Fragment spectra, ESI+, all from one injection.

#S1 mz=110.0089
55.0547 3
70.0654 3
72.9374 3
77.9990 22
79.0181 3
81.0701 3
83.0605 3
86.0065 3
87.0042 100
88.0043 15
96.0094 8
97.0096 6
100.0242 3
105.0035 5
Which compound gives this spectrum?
Likely magnesium adduct ion: MgC3H4NO2+. (p = 0.94). Retention 2.6 min.

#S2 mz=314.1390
90.9768 5
157.9217 5
193.8845 6
198.0685 15 C13H10O2+•
211.0758 23 C14H11O2+
241.0161 6
253.0867 11 C16H13O3+ loss of C2H7NO
255.0323 6
271.0273 6
271.0967 100 C16H15O4+ loss of C2H5N
272.1005 23
273.0417 23
275.7929 5
314.1389 74 C18H20NO4+ (precursor)
What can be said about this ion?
Ion formula probably C18H20NO4+. (p = 0.73). Retention 2.6 min.

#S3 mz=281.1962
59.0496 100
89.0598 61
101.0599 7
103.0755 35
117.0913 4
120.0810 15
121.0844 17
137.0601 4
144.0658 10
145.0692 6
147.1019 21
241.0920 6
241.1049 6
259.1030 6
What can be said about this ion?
Candidate ion formulas, none certain: C13H29O6+ (score 0.62, explains 58%). If right, neutral C13H28O6, [M+H]+. Under C13H29O6+: main product ions: 147.1019 C7H15O3+, 137.0601 C8H9O2+, 117.0913 C6H13O2+, 103.0755 C5H11O2+, 101.0599 C5H9O2+, 89.0598 C4H9O2+, 59.0496 C3H7O+. Retention 2.6 min.

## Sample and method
Species: Homo sapiens
Mass spectrometer: Q Exactive
Study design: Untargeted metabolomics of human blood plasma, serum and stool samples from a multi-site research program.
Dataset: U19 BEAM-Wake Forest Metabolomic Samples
Keywords: Serum, Plasma, Fecal
